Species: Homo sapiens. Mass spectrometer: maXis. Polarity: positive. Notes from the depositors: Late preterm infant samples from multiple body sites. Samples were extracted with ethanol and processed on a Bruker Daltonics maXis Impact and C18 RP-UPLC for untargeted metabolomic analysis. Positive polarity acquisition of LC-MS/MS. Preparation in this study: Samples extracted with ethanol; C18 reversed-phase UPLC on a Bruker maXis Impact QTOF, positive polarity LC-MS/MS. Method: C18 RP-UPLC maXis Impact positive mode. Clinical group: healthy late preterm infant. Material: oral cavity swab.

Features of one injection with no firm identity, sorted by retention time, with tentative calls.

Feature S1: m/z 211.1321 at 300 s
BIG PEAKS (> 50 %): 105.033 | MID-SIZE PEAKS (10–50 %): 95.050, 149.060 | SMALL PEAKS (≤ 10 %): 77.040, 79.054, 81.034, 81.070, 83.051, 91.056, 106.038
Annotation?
Ion C12H19O3+, likely [M+H]+ of C12H18O3; structure open. This scan alone may not settle the call. Estimated probability 0.78.

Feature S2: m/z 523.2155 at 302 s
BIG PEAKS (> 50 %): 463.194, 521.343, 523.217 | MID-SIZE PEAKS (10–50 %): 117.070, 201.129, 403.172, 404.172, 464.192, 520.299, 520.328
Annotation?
Precursor loses C2H4O2 to 463.194. Fragment formulas: 201.129 C14H17O+, 117.070 C9H9+. Best ion formula, uncertain: C24H36NaO11+.

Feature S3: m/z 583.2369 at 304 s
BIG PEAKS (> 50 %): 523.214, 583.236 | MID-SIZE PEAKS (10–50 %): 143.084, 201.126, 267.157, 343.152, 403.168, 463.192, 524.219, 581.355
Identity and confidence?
Precursor loses C2H4O2 to 523.214, C6H12O6 to 403.168. Assigned ions: 403.168 C20H28NaO7+, 343.152 C18H24NaO5+. Best ion formula, uncertain: C26H40NaO13+. Estimated probability 0.58.

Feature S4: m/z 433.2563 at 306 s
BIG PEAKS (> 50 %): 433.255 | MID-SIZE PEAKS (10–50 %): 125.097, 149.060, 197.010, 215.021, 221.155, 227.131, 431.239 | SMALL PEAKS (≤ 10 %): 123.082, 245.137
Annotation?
Small ions: 123.082 C8H11O+.

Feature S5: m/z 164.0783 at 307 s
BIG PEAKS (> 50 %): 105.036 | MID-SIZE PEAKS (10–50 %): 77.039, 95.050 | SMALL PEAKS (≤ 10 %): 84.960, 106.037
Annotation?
Composition C10H11O2+; not identified further. The selected precursor is its M+1 isotope peak.

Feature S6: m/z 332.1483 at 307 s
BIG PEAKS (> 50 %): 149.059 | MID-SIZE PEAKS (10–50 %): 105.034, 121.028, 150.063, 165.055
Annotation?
Likely Diethylene glycol dibenzoate, O=C(OCCOCCOC(=O)c1ccccc1)c1ccccc1 (C18H18O5, [M+NH4]+). This scan alone may not settle the call. Estimated probability 0.82.
Structure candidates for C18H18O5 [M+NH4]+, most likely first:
Diethylene glycol dibenzoate, O=C(OCCOCCOC(=O)c1ccccc1)c1ccccc1 (82%)
something else (18%)

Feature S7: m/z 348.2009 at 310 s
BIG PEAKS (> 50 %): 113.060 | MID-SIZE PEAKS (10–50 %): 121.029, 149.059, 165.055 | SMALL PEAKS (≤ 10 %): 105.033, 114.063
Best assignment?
Fragments: 165.055 C9H9O3+, 121.029 C7H5O2+, 113.060 C6H9O2+. Likely Tetraethylene glycol dimethacrylate, C=C(C)C(=O)OCCOCCOCCOCCOC(=O)C(=C)C (C16H26O7, [M+NH4]+). Estimated probability 0.76.
Structure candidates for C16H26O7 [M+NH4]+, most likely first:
Tetraethylene glycol dimethacrylate, C=C(C)C(=O)OCCOCCOCCOCCOC(=O)C(=C)C (76%)
something else (24%)

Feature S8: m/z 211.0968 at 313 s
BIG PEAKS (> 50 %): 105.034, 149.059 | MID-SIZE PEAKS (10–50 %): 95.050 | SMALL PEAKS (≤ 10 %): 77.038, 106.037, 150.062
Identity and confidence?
Peaks explained: 149.059 C9H9O2+, 105.034 C7H5O+, 95.050 C6H7O+. Likely 2-(2-Hydroxyethoxy)ethyl benzoate, O=C(OCCOCCO)c1ccccc1 (C11H14O4, [M+H]+). Estimated probability 0.75.
Structure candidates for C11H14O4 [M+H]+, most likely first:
2-(2-Hydroxyethoxy)ethyl benzoate, O=C(OCCOCCO)c1ccccc1 (75%)
something else (25%)

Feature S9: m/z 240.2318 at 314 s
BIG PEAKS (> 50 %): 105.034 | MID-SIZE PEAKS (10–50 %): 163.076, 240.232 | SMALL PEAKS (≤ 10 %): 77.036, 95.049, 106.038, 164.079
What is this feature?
Composition C15H30NO+; not identified further. This scan alone may not settle the call.

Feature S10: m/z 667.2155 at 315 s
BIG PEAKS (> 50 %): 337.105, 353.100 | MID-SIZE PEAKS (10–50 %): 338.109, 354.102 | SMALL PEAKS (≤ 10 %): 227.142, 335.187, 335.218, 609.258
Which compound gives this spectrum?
Candidate ion formulas, none certain: C38H35O11+ 0.28.

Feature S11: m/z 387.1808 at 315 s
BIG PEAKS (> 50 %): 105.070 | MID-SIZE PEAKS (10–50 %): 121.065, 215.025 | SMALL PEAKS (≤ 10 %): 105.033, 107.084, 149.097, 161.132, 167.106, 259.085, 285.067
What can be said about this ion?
Main product ions: 167.106 C10H15O2+, 161.132 C12H17+, 121.065 C8H9O+, 105.070 C8H9+. Ion C22H27O6+, likely [M+H]+ of C22H26O6; structure open. Estimated probability 0.77.
Structure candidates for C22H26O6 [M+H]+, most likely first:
Cc1ccc(C2OC3COC(c4ccc(C)cc4)OC3C(C(O)CO)O2)cc1 (48%)
Cc1ccccc1C1OC2COC(c3ccccc3C)OC2C(C(O)CO)O1 (4%)
Cc1ccc(COC2OC3COC(c4ccc(C)cc4)OC3C(O)C2O)cc1 (4%)
Cc1ccc(C2OCC(C(O)C(O)C3COC(c4ccc(C)cc4)O3)O2)cc1 (4%)
Cc1ccc(C2OCC(C3OC(c4ccc(C)cc4)OC3C(O)CO)O2)cc1 (3%)
something else (37%)

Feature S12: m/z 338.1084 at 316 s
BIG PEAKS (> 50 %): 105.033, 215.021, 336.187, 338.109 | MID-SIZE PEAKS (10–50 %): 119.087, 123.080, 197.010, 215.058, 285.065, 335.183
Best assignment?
Best ion formula, uncertain: C18H18NaO5+. The selected precursor is its M+1 isotope peak.

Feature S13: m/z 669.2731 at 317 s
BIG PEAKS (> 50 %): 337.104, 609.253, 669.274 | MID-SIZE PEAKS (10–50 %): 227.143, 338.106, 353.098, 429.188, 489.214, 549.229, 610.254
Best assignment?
Precursor loses C2H4O2 to 609.253. Fragment formulas: 429.188 C22H30NaO7+, 227.143 C16H19O+. Best ion formula, uncertain: C30H46NaO15+. Estimated probability 0.69.

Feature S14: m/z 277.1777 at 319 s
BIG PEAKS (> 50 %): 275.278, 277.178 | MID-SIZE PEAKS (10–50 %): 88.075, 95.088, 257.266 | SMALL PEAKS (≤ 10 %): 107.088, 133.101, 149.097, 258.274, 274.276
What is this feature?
Composition C15H26NaO3+; not identified further. Some main peaks are unassigned, so the spectrum may be mixed.

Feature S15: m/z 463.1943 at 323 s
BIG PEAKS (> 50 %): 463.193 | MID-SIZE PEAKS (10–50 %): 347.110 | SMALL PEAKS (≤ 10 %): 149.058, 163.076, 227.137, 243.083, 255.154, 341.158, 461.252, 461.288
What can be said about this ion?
Best ion formula, uncertain: C22H32NaO9+. This scan alone may not settle the call. Estimated probability 0.79.

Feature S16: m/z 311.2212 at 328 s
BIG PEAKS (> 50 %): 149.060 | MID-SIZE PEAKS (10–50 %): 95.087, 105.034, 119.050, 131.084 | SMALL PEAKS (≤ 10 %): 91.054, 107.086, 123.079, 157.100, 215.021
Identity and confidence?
Ion C18H31O4+, likely [M+H]+ of C18H30O4; structure open. This scan alone may not settle the call. Estimated probability 0.71.
Structure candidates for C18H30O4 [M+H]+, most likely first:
Sterebin A, CC(=O)C=CC1C(C)(O)C(O)C(O)C2C(C)(C)CCCC21C (24%)
something else (76%)

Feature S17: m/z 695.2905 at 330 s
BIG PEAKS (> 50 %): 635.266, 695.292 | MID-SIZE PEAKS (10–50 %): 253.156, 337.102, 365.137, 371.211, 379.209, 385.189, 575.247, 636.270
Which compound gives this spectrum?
Precursor loses C2H4O2 to 635.266. Best ion formula, uncertain: C32H48NaO15+. Estimated probability 0.58.

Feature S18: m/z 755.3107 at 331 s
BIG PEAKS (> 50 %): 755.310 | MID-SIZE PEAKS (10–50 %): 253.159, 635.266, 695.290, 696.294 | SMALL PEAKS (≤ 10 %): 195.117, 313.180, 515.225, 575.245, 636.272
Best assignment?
Precursor loses C2H4O2 to 695.290, C6H12O6 to 575.245. Best ion formula, uncertain: C34H52NaO17+. Estimated probability 0.67.

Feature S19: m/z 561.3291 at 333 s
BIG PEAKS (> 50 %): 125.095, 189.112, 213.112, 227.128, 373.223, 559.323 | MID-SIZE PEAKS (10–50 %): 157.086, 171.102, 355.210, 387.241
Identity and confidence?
Unknown.

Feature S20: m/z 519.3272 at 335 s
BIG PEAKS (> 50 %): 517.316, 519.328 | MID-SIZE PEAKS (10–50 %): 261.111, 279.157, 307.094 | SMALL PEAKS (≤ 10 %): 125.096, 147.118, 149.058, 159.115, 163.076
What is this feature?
Best ion formula, uncertain: C27H49O7S+. The selected precursor is its M+2 isotope peak. Estimated probability 0.53.

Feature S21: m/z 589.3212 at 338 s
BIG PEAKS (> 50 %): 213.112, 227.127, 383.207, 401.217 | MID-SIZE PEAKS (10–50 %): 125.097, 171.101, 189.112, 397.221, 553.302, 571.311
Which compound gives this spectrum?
Precursor loses H2O to 571.311, 2 H2O to 553.302. Best ion formula, uncertain: C29H49O12+.

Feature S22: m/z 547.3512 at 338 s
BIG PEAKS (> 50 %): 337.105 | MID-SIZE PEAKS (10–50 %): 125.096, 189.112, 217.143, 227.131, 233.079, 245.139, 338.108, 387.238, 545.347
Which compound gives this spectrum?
Best ion formula, uncertain: C28H51O10+. This scan alone may not settle the call.

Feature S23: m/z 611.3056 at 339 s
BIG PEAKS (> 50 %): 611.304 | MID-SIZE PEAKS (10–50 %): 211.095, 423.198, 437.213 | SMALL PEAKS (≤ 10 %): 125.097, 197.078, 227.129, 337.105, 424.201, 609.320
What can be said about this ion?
Assigned ions: 227.129 C12H19O4+, 197.078 C8H14NaO4+, 125.097 C8H13O+. Best ion formula, uncertain: C29H48NaO12+.

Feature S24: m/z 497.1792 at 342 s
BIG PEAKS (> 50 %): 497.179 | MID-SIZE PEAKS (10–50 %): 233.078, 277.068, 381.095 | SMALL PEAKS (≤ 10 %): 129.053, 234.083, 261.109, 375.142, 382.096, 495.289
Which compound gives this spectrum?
Ion C25H30NaO9+, likely [M+Na]+ of C25H30O9; structure open. Class: Benzene and substituted derivatives. Estimated probability 0.88.

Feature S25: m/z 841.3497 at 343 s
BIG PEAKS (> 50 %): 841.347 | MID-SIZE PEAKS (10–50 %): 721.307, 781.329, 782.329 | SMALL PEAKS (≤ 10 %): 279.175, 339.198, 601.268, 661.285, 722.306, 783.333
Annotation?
Precursor loses C2H4O2 to 781.329, C6H12O6 to 661.285.

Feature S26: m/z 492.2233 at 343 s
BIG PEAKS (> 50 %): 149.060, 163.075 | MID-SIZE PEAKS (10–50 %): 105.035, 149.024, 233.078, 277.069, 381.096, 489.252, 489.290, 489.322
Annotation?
Ion C25H34NO9+, likely [M+NH4]+ of C25H30O9; structure open. Class: Benzene and substituted derivatives. This ion alone may not settle the call. Estimated probability 0.86.

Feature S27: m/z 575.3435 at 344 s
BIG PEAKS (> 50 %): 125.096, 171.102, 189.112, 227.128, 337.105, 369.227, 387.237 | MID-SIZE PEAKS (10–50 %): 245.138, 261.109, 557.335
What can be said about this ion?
Precursor loses H2O to 557.335. Assigned ions: 387.237 C20H35O7+, 369.227 C20H33O6+, 227.128 C12H19O4+, 189.112 C9H17O4+, 171.102 C9H15O3+, 125.096 C8H13O+. Best ion formula, uncertain: C29H51O11+.

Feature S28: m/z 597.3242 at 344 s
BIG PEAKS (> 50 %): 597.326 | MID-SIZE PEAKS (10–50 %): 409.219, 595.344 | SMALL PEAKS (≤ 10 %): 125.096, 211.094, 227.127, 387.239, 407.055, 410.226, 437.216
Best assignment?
Main product ions: 437.216 C21H34NaO8+, 125.096 C8H13O+. Composition C29H50NaO11+; not identified further. Estimated probability 0.98.

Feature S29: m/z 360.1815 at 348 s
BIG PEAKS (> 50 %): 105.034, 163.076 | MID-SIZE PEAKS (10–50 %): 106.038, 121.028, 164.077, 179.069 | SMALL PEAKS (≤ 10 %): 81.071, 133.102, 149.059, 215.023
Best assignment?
Fragment formulas: 163.076 C10H11O2+, 105.034 C7H5O+. [M+NH4]+ of C20H22O5; best candidate, uncertain: Di(propylene glycol) dibenzoate, CC(COCC(C)OC(=O)c1ccccc1)OC(=O)c1ccccc1. Class: Benzene and substituted derivatives. Estimated probability 0.61.
Structure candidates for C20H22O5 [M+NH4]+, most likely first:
Di(propylene glycol) dibenzoate, CC(COCC(C)OC(=O)c1ccccc1)OC(=O)c1ccccc1 (61%)
2-(2-benzoyloxypropoxy)propyl benzoate, CC(COC(=O)c1ccccc1)OCC(C)OC(=O)c1ccccc1 (14%)
2-(1-benzoyloxypropan-2-yloxy)propyl benzoate, CC(COC(=O)c1ccccc1)OC(C)COC(=O)c1ccccc1 (6%)
3-(3-benzoyloxypropoxy)propyl benzoate, O=C(OCCCOCCCOC(=O)c1ccccc1)c1ccccc1 (4%)
something else (15%)

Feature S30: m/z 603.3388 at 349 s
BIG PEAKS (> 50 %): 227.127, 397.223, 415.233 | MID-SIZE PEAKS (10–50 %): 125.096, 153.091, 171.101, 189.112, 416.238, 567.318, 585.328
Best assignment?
Precursor loses H2O to 585.328, 2 H2O to 567.318. Assigned ions: 415.233 C21H35O8+, 397.223 C21H33O7+, 227.127 C12H19O4+. Best ion formula, uncertain: C30H51O12+.

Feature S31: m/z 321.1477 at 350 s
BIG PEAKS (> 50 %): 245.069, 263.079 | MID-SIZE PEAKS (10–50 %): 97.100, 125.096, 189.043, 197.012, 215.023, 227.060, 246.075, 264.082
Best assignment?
Small ions: 97.100 C7H13+.

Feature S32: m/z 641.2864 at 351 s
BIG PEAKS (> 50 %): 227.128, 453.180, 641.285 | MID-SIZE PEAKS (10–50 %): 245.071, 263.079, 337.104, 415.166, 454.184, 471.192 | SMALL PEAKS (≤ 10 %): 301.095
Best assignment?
Candidate ion formulas, none certain: C37H41N2O8+ 0.18.

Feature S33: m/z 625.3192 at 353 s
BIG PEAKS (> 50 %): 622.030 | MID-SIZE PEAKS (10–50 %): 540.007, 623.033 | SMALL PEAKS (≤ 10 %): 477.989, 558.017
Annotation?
Best ion formula, uncertain: C30H50NaO12+. This scan alone may not settle the call. Some main peaks are unassigned, so the spectrum may be mixed.

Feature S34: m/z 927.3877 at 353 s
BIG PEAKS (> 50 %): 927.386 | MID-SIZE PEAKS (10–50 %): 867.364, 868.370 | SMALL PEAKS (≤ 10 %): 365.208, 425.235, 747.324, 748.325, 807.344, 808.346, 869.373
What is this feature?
Precursor loses C2H4O2 to 867.364, C6H12O6 to 747.324.
